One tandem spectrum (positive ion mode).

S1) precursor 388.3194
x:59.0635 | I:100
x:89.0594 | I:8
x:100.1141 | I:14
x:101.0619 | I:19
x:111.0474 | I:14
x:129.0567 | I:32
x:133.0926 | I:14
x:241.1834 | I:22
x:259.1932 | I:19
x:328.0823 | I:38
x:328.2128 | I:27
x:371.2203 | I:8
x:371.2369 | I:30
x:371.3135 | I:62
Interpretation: Fragments with one fitting formula: 89.0594 C4H9O2+. No formula scored well. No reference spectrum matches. Observed at 1.8 min.

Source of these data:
Sample origin: Rattus norvegicus
Strain: low capacity runner (LCR)
Time: 4 week of age
Sex: Male
Method: RP LC-QTOF
Material: plasma
Treatment: untrained control
Dataset: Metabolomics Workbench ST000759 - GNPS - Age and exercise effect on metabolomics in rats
